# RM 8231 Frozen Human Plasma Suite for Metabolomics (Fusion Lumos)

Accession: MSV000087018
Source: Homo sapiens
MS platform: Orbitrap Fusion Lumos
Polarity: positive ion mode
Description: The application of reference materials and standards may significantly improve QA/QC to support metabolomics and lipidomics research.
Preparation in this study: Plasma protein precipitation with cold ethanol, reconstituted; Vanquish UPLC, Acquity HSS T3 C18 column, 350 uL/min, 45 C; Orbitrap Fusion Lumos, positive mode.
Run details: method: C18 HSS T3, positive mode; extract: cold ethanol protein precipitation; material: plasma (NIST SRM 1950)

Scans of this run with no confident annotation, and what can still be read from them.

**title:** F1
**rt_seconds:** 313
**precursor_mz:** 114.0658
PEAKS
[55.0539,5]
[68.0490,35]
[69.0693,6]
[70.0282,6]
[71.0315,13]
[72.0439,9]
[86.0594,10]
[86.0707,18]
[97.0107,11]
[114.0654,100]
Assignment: Likely formula C4H7N3O ([M+H]+, ion C4H8N3O+).

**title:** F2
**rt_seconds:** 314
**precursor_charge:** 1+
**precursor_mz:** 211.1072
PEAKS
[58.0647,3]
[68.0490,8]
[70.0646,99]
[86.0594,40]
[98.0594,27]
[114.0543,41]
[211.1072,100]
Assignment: Tentatively Cyclic-Pro-hyp, O=C1C2CC(O)CN2C(=O)C2CCCN12 or a related isomer (C10H14N2O3, [M+H]+). Class: Carboxylic acids and derivatives. Confidence 0.60.
Assigned peaks: 68.0490: C4H6N+; 70.0646: C4H8N+; 86.0594: C4H8NO+; 98.0594: C5H8NO+; 114.0543: C5H8NO2+; 211.1072: C10H15N2O3+ (precursor)
Possible structures for C10H14N2O3 [M+H]+ (probability): Cyclic-Pro-hyp, O=C1C2CC(O)CN2C(=O)C2CCCN12 60%; something else 40%

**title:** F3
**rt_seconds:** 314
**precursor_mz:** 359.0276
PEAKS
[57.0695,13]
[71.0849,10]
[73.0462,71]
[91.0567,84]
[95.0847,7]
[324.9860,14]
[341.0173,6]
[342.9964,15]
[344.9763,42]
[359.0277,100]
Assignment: By mass alone: 95.0847 C7H11+, 71.0849 C5H11+, 57.0695 C4H9+.

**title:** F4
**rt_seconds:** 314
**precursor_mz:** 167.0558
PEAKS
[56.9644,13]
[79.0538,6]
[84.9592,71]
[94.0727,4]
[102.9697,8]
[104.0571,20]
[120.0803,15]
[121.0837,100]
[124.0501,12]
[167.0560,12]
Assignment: Tentative composition C6H7N4O2+. Some main peaks are unassigned, so the spectrum may be mixed.

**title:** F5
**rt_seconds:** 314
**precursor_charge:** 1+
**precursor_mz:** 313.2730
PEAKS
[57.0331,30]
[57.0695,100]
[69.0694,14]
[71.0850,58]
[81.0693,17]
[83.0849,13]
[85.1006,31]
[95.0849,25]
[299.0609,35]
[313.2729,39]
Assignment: A weak lead: MG 16:0, C19H38O4, [M+H-H2O]+. Confidence 0.63.
Assigned peaks: 57.0331: C3H5O+; 57.0695: C4H9+; 69.0694: C5H9+; 71.0850: C5H11+; 81.0693: C6H9+; 83.0849: C6H11+; 85.1006: C6H13+; 95.0849: C7H11+; 313.2729: C19H37O3+ (precursor)

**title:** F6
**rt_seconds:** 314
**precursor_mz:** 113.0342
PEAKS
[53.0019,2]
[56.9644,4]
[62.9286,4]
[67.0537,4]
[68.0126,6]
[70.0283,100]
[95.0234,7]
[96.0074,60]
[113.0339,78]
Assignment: [M+H]+ of C4H4N2O2; best candidate, uncertain: Uracil, O=c1cc[nH]c(=O)[nH]1. Class: Diazines. Confidence 0.61.
Assigned peaks: 68.0126: C3H2NO+; 70.0283: C3H4NO+; 95.0234: C4H3N2O+; 96.0074: C4H2NO2+; 113.0339: C4H5N2O2+ (precursor)
Possible structures for C4H4N2O2 [M+H]+ (probability): Uracil, O=c1cc[nH]c(=O)[nH]1 61%; something else 39%

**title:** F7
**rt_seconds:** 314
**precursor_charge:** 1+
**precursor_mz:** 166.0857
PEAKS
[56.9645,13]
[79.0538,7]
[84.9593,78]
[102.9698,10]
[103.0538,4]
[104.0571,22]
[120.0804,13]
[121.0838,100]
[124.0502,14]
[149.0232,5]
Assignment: Tentative composition C9H12NO2+. Some main peaks are unassigned, so the spectrum may be mixed.

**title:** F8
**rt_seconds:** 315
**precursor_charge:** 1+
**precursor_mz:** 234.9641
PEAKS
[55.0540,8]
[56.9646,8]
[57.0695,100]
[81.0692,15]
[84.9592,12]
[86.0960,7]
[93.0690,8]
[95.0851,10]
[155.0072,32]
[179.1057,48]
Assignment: Neutral losses: SO3 to 155.0072.

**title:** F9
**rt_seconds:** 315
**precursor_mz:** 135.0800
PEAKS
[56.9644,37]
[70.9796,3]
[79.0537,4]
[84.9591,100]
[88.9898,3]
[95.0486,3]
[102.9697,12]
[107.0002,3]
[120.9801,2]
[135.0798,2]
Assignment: Composition C9H11O+; not identified further. A better scan would help confirm this. Some main peaks are unassigned, so the spectrum may be mixed.

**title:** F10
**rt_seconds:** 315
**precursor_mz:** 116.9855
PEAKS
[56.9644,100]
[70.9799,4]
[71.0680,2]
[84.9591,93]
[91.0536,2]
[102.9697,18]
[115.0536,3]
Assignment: Reads as inorganic or metal-containing ion. Confidence 0.80.

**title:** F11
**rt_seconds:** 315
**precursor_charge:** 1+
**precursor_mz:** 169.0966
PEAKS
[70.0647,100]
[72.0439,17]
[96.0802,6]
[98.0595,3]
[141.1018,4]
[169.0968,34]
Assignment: Likely Cyclo(-Ala-Pro), CC1N=C(O)C2CCCN2C1=O (C8H12N2O2, [M+H]+). Class: Carboxylic acids and derivatives. Confidence 0.71.
Assigned peaks: 70.0647: C4H8N+ pyrrolinium (proline/pyrrolidine immonium); 72.0439: C3H6NO+; 96.0802: C6H10N+; 141.1018: C7H13N2O+; 169.0968: C8H13N2O2+ (precursor)
Possible structures for C8H12N2O2 [M+H]+ (probability): Cyclo(-Ala-Pro), CC1N=C(O)C2CCCN2C1=O 71%; something else 29%

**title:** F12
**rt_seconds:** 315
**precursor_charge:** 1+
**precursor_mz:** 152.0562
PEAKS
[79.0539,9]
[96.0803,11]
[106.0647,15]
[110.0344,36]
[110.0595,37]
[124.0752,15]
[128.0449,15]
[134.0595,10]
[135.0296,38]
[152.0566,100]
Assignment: Composition C5H6N5O+; not identified further.

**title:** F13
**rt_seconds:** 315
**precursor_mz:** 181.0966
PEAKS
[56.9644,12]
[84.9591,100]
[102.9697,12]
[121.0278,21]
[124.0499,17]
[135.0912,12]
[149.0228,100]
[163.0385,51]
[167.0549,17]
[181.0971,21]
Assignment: Composition C9H13N2O2+; not identified further. This ion alone may not settle the call. Some main peaks are unassigned, so the spectrum may be mixed.

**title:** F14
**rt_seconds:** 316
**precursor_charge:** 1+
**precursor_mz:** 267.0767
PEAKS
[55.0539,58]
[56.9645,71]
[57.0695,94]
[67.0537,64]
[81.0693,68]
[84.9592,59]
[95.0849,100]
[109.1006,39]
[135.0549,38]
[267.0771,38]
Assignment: By mass alone: 109.1006 C8H13+, 95.0849 C7H11+, 81.0693 C6H9+, 67.0537 C5H7+, 57.0695 C4H9+, 55.0539 C4H7+.

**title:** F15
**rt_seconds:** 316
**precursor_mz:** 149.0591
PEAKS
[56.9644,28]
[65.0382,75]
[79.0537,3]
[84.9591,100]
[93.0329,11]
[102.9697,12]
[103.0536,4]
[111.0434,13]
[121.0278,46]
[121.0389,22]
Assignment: Tentative composition C9H9O2+.

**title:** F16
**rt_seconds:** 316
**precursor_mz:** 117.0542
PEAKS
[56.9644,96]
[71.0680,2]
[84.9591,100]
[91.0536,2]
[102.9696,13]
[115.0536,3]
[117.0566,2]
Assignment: Tentative composition C5H9O3+. The call may need more than this one scan. Some main peaks are unassigned, so the spectrum may be mixed.

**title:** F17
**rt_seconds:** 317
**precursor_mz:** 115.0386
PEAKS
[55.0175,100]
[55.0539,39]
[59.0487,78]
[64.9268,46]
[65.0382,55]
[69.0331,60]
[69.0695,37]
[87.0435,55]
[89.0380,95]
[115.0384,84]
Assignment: Neutral losses: CO to 87.0435, CH2O2 to 69.0331, C2H4O2 to 55.0175. By mass alone: 87.0435 C4H7O2+, 69.0331 C4H5O+, 65.0382 C5H5+, 59.0487 C3H7O+, 55.0539 C4H7+, 55.0175 C3H3O+.

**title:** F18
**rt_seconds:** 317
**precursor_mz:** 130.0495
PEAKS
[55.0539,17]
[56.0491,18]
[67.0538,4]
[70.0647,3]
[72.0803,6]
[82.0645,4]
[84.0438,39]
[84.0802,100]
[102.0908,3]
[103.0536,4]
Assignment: Likely formula C5H7NO3 ([M+H]+, ion C5H8NO3+). Some main peaks are unassigned, so the spectrum may be mixed.

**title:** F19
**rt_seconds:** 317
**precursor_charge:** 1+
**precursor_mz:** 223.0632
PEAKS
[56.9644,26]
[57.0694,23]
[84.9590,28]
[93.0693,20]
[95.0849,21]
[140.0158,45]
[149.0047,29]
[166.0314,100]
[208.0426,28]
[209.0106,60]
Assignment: By mass alone: 95.0849 C7H11+, 93.0693 C7H9+, 57.0694 C4H9+.

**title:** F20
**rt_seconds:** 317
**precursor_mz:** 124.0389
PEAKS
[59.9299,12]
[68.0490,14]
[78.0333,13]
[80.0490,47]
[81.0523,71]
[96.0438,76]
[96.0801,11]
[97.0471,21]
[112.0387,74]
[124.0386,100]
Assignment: Likely formula C6H5NO2 ([M+H]+, ion C6H6NO2+). Confidence 0.80.
Assigned peaks: 68.0490: C4H6N+; 78.0333: C5H4N+; 80.0490: C5H6N+; 96.0438: C5H6NO+; 124.0386: C6H6NO2+ (precursor)

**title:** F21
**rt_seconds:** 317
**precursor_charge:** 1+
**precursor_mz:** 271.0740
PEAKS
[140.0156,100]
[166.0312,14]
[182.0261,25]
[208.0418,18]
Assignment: Likely 3-(Cystein-S-yl)paracetamol, CC(=O)Nc1ccc(O)c(SCC(N)C(=O)O)c1 (C11H14N2O4S, [M+H]+). Class: Carboxylic acids and derivatives. Confidence 0.74.
Assigned peaks: 140.0156: C6H6NOS+; 166.0312: C8H8NOS+; 182.0261: C8H8NO2S+; 208.0418: C10H10NO2S+
Possible structures for C11H14N2O4S [M+H]+ (probability): 3-(Cystein-S-yl)paracetamol, CC(=O)Nc1ccc(O)c(SCC(N)C(=O)O)c1 74%; CC(=O)Nc1ccc(O)cc1SCC(N)C(=O)O 4%; something else 22%

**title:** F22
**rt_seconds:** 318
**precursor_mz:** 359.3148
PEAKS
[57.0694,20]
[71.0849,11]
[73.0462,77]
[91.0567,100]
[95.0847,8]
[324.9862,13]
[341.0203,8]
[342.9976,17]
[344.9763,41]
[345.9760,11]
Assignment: Composition C21H43O4+; not identified further. Some main peaks are unassigned, so the spectrum may be mixed.

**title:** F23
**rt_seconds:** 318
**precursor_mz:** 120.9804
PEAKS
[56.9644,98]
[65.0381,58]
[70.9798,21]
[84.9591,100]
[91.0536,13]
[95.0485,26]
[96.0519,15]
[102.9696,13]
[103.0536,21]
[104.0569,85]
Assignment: Likely calcium adduct ion: CaCH5O4+. Confidence 0.69.

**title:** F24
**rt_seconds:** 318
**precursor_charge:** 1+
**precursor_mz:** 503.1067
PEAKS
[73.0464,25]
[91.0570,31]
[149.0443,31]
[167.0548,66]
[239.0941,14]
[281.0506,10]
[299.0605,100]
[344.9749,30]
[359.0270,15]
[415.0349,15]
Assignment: Reads as siloxane background ion. Confidence 0.95.

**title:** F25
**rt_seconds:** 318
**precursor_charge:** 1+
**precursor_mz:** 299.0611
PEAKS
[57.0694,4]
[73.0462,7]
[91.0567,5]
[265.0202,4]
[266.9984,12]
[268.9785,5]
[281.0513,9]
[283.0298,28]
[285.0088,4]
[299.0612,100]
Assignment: By mass alone: 57.0694 C4H9+.

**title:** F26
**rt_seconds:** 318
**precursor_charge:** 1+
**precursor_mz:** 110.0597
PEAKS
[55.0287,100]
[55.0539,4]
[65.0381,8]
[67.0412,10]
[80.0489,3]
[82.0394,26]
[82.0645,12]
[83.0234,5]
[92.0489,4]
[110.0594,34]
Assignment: Likely formula C6H7NO ([M+H]+, ion C6H8NO+). Some main peaks are unassigned, so the spectrum may be mixed.

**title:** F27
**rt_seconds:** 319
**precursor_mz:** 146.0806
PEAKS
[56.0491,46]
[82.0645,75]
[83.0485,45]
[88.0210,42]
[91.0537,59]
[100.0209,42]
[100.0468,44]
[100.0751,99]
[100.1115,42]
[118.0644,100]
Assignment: Tentative composition C6H12NO3+. Confidence 0.51.
Assigned peaks: 56.0491: C3H6N+; 82.0645: C5H8N+; 83.0485: C5H7O+; 100.0751: C5H10NO+

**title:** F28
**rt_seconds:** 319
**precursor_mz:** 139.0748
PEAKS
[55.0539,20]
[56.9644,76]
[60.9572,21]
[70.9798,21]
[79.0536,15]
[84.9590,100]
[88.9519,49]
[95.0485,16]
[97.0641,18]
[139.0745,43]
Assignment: Tentative composition C8H11O2+. Some main peaks are unassigned, so the spectrum may be mixed.

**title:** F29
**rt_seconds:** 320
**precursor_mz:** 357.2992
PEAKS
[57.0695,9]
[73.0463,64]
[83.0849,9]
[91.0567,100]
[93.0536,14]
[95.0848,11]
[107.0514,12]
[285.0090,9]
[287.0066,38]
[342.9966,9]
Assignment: Tentative composition C21H41O4+. Some main peaks are unassigned, so the spectrum may be mixed.

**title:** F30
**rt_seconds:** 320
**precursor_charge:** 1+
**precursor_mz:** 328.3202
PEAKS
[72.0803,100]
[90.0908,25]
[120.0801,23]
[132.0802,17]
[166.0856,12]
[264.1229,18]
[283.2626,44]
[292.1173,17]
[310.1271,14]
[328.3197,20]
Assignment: Composition C20H42NO2+; not identified further.

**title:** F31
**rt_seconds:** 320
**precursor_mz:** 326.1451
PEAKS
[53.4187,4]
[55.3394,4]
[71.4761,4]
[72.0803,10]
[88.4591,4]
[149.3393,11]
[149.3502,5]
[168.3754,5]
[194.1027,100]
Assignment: Tentative composition C13H20N5O5+. A better scan would help confirm this. Confidence 0.69.
Assigned peaks: 72.0803: C4H10N+; 194.1027: C8H12N5O+
Possible structures (probability): OCCCNc1ncnc2c1ncn2C1OC(CO)C(O)C1O as [M+H]+ 11%; CN(C)c1nc2c(c(=O)[nH]1)n(C)c[n+]2C1OC(CO)C(O)C1O as [M]+ 5%; CC(CO)Nc1ncnc2c1ncn2C1OC(CO)C(O)C1O as [M+H]+ 4%; something else 80%

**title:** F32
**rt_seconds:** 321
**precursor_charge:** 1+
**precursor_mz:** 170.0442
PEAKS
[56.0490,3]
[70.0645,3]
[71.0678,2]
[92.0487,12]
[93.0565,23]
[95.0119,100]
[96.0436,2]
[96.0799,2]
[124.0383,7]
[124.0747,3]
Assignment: Likely N-(2-furoyl)glycine, O=C(O)CNC(=O)c1ccco1 (C7H7NO4, [M+H]+). Class: Carboxylic acids and derivatives. Confidence 0.72.
Assigned peaks: 92.0487: C6H6N+; 95.0119: C5H3O2+; 124.0383: C6H6NO2+
Possible structures for C7H7NO4 [M+H]+ (probability): N-(2-furoyl)glycine, O=C(O)CNC(=O)c1ccco1 72%; something else 28%

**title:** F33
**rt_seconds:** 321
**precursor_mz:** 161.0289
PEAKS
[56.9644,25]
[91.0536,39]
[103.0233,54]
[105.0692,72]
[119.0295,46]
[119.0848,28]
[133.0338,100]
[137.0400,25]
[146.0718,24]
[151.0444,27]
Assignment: Neutral losses: CO to 133.0338.

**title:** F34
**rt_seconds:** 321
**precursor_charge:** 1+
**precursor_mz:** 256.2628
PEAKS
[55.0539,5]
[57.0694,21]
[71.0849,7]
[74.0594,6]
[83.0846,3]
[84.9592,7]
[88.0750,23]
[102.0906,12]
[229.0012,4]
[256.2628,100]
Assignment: Likely Palmitamide, CCCCCCCCCCCCCCCC(N)=O or a close isomer (C16H33NO, [M+H]+). Class: Fatty Acyls. Confidence 0.78.
Assigned peaks: 55.0539: C4H7+; 57.0694: C4H9+; 71.0849: C5H11+; 74.0594: C3H8NO+; 83.0846: C6H11+; 88.0750: C4H10NO+; 102.0906: C5H12NO+; 256.2628: C16H34NO+ (precursor)
Possible structures for C16H33NO [M+H]+ (probability): Palmitamide, CCCCCCCCCCCCCCCC(N)=O 45%; something else 55%
